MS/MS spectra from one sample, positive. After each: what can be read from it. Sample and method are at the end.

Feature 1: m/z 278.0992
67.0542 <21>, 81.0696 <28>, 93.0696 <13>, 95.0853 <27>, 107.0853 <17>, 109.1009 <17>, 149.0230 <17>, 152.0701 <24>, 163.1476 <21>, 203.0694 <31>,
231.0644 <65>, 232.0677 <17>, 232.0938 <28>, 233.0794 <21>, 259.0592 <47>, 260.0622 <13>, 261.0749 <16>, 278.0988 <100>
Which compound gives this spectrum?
Best ion formula, uncertain: C12H17NNaO5+. A better scan would help confirm this. (p = 0.73). RT = 151 s.
Peak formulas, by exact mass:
- m/z 67.0542 C5H7+
- m/z 81.0696 C6H9+
- m/z 93.0696 C7H9+
- m/z 95.0853 C7H11+
- m/z 107.0853 C8H11+
- m/z 109.1009 C8H13+
- m/z 149.0230 C8H5O3+
- m/z 152.0701 C8H10NO2+
- m/z 203.0694 C12H11O3+ loss of H6NNaO2
- m/z 232.0938 C11H15NNaO3+ loss of CH2O2
- m/z 278.0988 C12H17NNaO5+ precursor

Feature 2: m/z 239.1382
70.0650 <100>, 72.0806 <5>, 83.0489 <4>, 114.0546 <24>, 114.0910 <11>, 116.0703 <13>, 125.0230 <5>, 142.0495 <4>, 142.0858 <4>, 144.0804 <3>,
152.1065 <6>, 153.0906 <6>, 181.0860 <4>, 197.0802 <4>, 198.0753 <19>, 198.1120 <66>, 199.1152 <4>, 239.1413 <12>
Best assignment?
Best ion formula, uncertain: C12H19N2O3+. (p = 0.77). RT = 161 s.
Peak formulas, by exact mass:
- m/z 70.0650 C4H8N+
- m/z 72.0806 C4H10N+
- m/z 83.0489 C5H7O+
- m/z 114.0546 C5H8NO2+
- m/z 114.0910 C6H12NO+
- m/z 116.0703 C5H10NO2+
- m/z 125.0230 C6H5O3+
- m/z 152.1065 C9H14NO+ loss of C3H5NO2
- m/z 153.0906 C9H13O2+ loss of C3H6N2O
- m/z 181.0860 C10H13O3+ loss of C2H6N2
- m/z 198.1120 C10H16NO3+ loss of C2H3N

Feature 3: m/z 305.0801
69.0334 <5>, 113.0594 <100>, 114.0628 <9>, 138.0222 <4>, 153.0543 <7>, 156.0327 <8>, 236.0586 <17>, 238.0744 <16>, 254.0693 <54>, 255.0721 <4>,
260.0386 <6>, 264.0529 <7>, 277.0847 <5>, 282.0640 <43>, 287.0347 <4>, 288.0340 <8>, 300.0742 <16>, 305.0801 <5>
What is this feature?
Fragments with one fitting formula: 153.0543 C8H9O3+, 113.0594 C6H9O2+, 69.0334 C4H5O+. RT = 166 s

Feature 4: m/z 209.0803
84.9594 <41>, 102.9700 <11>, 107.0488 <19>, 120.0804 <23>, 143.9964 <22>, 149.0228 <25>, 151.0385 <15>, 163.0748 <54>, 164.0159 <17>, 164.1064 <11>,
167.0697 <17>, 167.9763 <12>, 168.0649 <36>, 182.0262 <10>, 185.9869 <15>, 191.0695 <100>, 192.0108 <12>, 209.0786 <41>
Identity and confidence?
Losses from the precursor: H2O to 191.0695, C2H2O to 167.0697, CH2O2 to 163.0748. Fragments with one fitting formula: 168.0649 C8H10NO3+, 107.0488 C7H7O+. RT = 150 s

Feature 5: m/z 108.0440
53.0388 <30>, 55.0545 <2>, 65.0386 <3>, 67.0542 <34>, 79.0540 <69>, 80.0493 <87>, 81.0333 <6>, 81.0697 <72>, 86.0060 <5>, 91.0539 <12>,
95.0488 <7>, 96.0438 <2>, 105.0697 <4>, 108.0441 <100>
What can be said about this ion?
Composition C6H6NO+; not identified further. RT = 168 s

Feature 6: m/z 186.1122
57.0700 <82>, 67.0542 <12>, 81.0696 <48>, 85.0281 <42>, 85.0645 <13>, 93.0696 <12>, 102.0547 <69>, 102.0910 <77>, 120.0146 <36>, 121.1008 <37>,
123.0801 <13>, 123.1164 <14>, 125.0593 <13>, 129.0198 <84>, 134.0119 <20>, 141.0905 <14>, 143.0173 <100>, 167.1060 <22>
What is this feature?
Likely formula C9H15NO3 ([M+H]+, ion C9H16NO3+). (p = 0.78). RT = 155 s.
Ranked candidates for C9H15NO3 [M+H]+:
- 0.07 CC(=O)CC(=O)NC(=O)CC(C)C (in silico)
- 0.06 2-methyl-N-(3-oxobutanoyl)butanamide, CCC(C)C(=O)NC(=O)CC(C)=O
- 0.04 N-(3-oxobutanoyl)pentanamide, CCCCC(=O)NC(=O)CC(C)=O
- 0.83 none of these
Peak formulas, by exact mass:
- m/z 57.0700 C4H9+
- m/z 67.0542 C5H7+
- m/z 81.0696 C6H9+
- m/z 85.0281 C4H5O2+
- m/z 85.0645 C5H9O+
- m/z 93.0696 C7H9+ loss of C2H7NO3
- m/z 102.0547 C4H8NO2+ loss of C5H8O
- m/z 102.0910 C5H12NO+ loss of C4H4O2
- m/z 123.0801 C8H11O+ loss of CH5NO2
- m/z 125.0593 C7H9O2+ loss of C2H7NO
- m/z 141.0905 C8H13O2+ loss of CH3NO

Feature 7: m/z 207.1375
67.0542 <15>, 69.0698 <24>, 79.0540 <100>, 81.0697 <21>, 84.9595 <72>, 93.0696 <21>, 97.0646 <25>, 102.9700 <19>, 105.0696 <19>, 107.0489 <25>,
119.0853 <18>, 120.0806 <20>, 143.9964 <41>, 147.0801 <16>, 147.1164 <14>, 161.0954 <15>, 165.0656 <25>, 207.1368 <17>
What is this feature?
Losses from the precursor: C2H6O to 161.0954, C2H4O2 to 147.1164. Fragments with one fitting formula: 147.1164 C11H15+, 119.0853 C9H11+, 107.0489 C7H7O+, 105.0696 C8H9+, 97.0646 C6H9O+, 93.0696 C7H9+, 81.0697 C6H9+, 79.0540 C6H7+, 69.0698 C5H9+, 67.0542 C5H7+. RT = 160 s

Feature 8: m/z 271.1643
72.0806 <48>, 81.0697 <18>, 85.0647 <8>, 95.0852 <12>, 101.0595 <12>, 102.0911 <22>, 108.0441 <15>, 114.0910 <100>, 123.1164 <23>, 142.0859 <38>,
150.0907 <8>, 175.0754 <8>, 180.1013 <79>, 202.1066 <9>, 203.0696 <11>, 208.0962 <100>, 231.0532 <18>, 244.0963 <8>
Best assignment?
Likely formula C13H19NO4 ([M+NH4]+, ion C13H23N2O4+). (p = 0.72). RT = 167 s.
Peak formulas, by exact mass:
- m/z 72.0806 C4H10N+
- m/z 81.0697 C6H9+
- m/z 85.0647 C5H9O+
- m/z 95.0852 C7H11+
- m/z 101.0595 C5H9O2+
- m/z 102.0911 C5H12NO+
- m/z 108.0441 C6H6NO+
- m/z 114.0910 C6H12NO+
- m/z 142.0859 C7H12NO2+
- m/z 150.0907 C9H12NO+
- m/z 175.0754 C11H11O2+ loss of C2H12N2O2
- m/z 180.1013 C10H14NO2+ loss of C3H9NO2
- m/z 202.1066 C9H16NO4+ loss of C4H7N
- m/z 208.0962 C11H14NO3+ loss of C2H9NO

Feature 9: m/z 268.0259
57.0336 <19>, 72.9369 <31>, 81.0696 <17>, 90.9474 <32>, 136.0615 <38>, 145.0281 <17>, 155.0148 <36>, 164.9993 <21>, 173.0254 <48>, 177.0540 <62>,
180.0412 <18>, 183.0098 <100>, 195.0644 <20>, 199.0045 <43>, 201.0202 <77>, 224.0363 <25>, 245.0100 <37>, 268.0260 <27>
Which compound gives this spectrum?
Likely iron adduct ion: FeC10H14NO4+. (p = 0.81). RT = 159 s

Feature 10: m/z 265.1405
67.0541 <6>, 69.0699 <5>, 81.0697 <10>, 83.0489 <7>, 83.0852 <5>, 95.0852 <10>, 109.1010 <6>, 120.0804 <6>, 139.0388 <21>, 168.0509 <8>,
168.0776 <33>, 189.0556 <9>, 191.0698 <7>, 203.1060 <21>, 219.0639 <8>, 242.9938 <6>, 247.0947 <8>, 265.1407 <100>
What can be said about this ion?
Fragments with one fitting formula: 120.0804 C8H10N+, 109.1010 C8H13+, 95.0852 C7H11+, 83.0852 C6H11+, 83.0489 C5H7O+, 81.0697 C6H9+, 69.0699 C5H9+, 67.0541 C5H7+. Commonly read as 120.0804 (phenylalanine immonium), though other structures fit. RT = 158 s

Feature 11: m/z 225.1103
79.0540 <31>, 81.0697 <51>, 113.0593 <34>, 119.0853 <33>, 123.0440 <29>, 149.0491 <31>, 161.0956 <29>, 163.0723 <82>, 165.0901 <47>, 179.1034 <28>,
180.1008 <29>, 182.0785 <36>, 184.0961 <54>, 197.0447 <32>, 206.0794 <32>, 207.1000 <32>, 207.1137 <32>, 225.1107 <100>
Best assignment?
Losses from the precursor: H2O to 207.1000, C2H4O2 to 165.0901, CH2O2 + H2O to 161.0956, C6H10O4 to 79.0540. Fragments with one fitting formula: 123.0440 C7H7O2+, 119.0853 C9H11+, 113.0593 C6H9O2+, 81.0697 C6H9+, 79.0540 C6H7+. RT = 160 s

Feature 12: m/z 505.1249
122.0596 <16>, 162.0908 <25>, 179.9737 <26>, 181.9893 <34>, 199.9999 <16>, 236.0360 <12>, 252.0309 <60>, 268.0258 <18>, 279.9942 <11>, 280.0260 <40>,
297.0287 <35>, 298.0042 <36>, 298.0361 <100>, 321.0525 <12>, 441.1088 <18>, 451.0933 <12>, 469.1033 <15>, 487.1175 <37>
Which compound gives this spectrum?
Likely iron adduct ion: FeC16H35NO11S+. (p = 0.80). RT = 167 s

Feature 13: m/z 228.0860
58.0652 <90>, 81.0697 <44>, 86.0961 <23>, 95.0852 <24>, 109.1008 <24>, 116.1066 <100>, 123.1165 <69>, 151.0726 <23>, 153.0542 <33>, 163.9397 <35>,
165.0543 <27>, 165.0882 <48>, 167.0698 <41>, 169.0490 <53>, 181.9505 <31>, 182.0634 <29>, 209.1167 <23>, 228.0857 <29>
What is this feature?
Best ion formula, uncertain: C10H14NO5+. (p = 0.76). RT = 155 s.
Peak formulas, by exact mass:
- m/z 58.0652 C3H8N+
- m/z 81.0697 C6H9+
- m/z 95.0852 C7H11+
- m/z 109.1008 C8H13+
- m/z 153.0542 C8H9O3+ loss of C2H5NO2
- m/z 165.0543 C9H9O3+ loss of CH5NO2
- m/z 167.0698 C9H11O3+ loss of CH3NO2
- m/z 169.0490 C8H9O4+ loss of C2H5NO
- m/z 228.0857 C10H14NO5+ precursor

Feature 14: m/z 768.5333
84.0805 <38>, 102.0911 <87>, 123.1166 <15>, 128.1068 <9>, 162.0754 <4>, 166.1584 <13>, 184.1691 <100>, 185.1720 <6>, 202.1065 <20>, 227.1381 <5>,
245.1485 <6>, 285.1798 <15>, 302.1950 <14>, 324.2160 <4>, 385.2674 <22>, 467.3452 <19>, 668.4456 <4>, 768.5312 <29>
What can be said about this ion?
Fragments with one fitting formula: 166.1584 C11H20N+, 128.1068 C7H14NO+, 102.0911 C5H12NO+, 84.0805 C5H10N+. Commonly read as 84.0805 (lysine or pipecolate immonium), though other structures fit. RT = 155 s

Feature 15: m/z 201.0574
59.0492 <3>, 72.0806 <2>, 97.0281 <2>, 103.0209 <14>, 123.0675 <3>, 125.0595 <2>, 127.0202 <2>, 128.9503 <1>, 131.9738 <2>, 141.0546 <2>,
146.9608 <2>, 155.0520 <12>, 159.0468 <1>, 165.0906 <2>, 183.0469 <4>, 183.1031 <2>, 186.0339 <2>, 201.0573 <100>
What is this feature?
Losses from the precursor: H2O to 183.0469, CH2O2 to 155.0520. Fragments with one fitting formula: 141.0546 C7H9O3+, 125.0595 C7H9O2+, 97.0281 C5H5O2+, 59.0492 C3H7O+. RT = 153 s

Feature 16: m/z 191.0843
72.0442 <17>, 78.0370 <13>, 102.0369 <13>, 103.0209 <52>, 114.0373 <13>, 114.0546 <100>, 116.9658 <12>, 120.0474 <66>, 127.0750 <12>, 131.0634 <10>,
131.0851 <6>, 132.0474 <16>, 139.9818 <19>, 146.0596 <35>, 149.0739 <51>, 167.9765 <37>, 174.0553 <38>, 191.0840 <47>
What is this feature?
Likely formula C7H14N2O2S ([M+H]+, ion C7H15N2O2S+). (p = 0.81). RT = 158 s.
Ranked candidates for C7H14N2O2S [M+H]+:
- 0.24 S-[2-(3-aminopropanoylamino)ethyl] ethanethioate, CC(=O)SCCNC(=O)CCN
- 0.05 3-acetamido-N-(2-sulfanylethyl)propanamide, CC(=O)NCCC(=O)NCCS
- 0.04 CC(=O)NCCC(=O)SCCN (in silico)
- 0.67 none of these
Peak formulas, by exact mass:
- m/z 72.0442 C3H6NO+
- m/z 78.0370 C2H8NS+
- m/z 102.0369 C4H8NS+ loss of C3H7NO2
- m/z 103.0209 C4H7OS+ loss of C3H8N2O
- m/z 114.0373 C5H8NS+ loss of C2H7NO2
- m/z 114.0546 C5H8NO2+ loss of C2H7NS
- m/z 120.0474 C4H10NOS+ loss of C3H5NO
- m/z 127.0750 C7H11O2+ loss of H4N2S
- m/z 131.0634 C5H11N2S+ loss of C2H4O2
- m/z 132.0474 C5H10NOS+ loss of C2H5NO
- m/z 149.0739 C5H13N2OS+ loss of C2H2O
- m/z 191.0840 C7H15N2O2S+ precursor

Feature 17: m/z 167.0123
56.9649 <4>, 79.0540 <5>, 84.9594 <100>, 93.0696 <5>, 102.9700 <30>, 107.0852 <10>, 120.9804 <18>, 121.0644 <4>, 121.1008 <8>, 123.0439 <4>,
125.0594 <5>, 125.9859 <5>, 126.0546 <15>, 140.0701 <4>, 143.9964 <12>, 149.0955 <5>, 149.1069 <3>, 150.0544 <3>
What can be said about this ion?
Reads as inorganic or metal-containing ion. A better scan would help confirm this. (p = 0.78). RT = 151 s

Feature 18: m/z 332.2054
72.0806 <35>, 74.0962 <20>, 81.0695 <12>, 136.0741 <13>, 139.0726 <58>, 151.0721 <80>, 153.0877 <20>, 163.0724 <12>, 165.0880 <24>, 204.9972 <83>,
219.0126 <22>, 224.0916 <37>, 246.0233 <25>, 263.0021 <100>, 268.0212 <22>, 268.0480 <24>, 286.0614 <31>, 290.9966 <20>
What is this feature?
Best ion formula, uncertain: C16H30NO6+. A better scan would help confirm this. Much of the strong signal is not assigned to this ion. RT = 155 s

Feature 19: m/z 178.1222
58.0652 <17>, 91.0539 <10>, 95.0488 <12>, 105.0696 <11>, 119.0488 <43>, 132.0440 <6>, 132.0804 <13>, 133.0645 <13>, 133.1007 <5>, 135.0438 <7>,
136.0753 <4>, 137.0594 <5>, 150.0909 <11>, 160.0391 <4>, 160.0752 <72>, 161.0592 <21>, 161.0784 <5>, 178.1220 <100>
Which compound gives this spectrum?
Composition C11H16NO+; not identified further. (p = 0.96). RT = 150 s.
Ranked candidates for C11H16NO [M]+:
- 0.25 (2-formylphenyl)methyl-trimethylazanium, C[N+](C)(C)Cc1ccccc1C=O
- 0.04 trimethyl(phenacyl)azanium, C[N+](C)(C)CC(=O)c1ccccc1
- 0.03 (3-formylphenyl)methyl-trimethylazanium, C[N+](C)(C)Cc1cccc(C=O)c1
- 0.68 none of these
Peak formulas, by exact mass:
- m/z 58.0652 C3H8N+
- m/z 91.0539 C7H7+ loss of C4H9NO
- m/z 95.0488 C6H7O+ loss of C5H9N
- m/z 105.0696 C8H9+ loss of C3H7NO
- m/z 119.0488 C8H7O+ loss of C3H9N
- m/z 132.0804 C9H10N+ loss of C2H6O
- m/z 133.0645 C9H9O+ loss of C2H7N
- m/z 133.1007 C10H13+ loss of CH3NO
- m/z 136.0753 C8H10NO+ loss of C3H6
- m/z 150.0909 C9H12NO+ loss of C2H4
- m/z 178.1220 C11H16NO+ precursor

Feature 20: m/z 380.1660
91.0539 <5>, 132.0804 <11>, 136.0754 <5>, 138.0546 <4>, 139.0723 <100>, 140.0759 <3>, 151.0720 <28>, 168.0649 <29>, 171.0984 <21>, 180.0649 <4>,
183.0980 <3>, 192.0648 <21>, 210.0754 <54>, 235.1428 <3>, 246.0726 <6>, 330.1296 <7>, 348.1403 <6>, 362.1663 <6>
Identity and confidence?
Fragments with one fitting formula: 168.0649 C8H10NO3+, 136.0754 C8H10NO+, 132.0804 C9H10N+. RT = 152 s

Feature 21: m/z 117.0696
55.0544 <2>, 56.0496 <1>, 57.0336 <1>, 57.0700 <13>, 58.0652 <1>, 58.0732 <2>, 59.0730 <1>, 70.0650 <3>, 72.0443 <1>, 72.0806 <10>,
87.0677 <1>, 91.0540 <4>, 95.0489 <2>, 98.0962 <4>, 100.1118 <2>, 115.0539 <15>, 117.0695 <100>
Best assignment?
Fragments with one fitting formula: 115.0539 C9H7+, 91.0540 C7H7+, 55.0544 C4H7+. Commonly read as 91.0540 (benzyl or tropylium), though other structures fit. RT = 165 s

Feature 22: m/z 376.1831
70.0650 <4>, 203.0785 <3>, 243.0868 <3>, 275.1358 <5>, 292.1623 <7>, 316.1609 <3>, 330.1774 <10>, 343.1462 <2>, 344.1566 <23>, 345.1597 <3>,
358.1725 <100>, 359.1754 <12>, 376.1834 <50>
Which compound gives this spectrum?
Best ion formula, uncertain: C17H27N3NaO5+. (p = 0.68). RT = 156 s.
Peak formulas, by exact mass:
- m/z 275.1358 C13H20N2NaO3+
- m/z 292.1623 C13H23N3NaO3+ loss of C4H4O2
- m/z 330.1774 C16H25N3NaO3+ loss of CH2O2
- m/z 344.1566 C16H23N3NaO4+ loss of CH4O
- m/z 358.1725 C17H25N3NaO4+ loss of H2O
- m/z 376.1834 C17H27N3NaO5+ precursor

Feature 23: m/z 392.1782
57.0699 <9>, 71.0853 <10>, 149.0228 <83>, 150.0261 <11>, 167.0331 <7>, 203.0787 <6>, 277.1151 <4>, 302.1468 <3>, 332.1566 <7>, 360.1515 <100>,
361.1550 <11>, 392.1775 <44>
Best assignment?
Best ion formula, uncertain: C17H27N3NaO6+. This ion alone may not settle the call. (p = 0.62). RT = 151 s.
Peak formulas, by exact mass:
- m/z 57.0699 C4H9+
- m/z 71.0853 C5H11+
- m/z 149.0228 C8H5O3+
- m/z 167.0331 C8H7O4+
- m/z 203.0787 C9H12N2NaO2+
- m/z 277.1151 C12H18N2NaO4+
- m/z 332.1566 C15H23N3NaO4+ loss of C2H4O2
- m/z 360.1515 C16H23N3NaO5+ loss of CH4O
- m/z 392.1775 C17H27N3NaO6+ precursor

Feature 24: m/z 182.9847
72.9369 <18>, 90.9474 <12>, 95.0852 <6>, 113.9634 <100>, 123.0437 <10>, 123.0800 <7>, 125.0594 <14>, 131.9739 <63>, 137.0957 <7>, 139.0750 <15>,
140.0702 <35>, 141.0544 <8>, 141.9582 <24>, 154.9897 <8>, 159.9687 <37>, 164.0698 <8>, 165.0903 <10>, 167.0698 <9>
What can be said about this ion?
Likely iron adduct ion: FeC5H7N2O2+. A better scan would help confirm this. (p = 0.92). RT = 154 s

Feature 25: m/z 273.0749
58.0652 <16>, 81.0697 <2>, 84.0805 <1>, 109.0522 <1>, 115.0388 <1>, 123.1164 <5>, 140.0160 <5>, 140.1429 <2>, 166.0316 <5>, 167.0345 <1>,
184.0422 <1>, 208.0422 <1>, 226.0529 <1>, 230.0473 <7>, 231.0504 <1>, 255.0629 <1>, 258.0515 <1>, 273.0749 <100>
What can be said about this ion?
Best ion formula, uncertain: C15H13O5+. RT = 150 s

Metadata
Species: Alternaria
Mass spectrometer: Q Exactive
Run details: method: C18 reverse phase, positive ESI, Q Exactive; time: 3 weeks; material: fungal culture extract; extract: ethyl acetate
Study: Chemical and Genetic Fungal Diversity
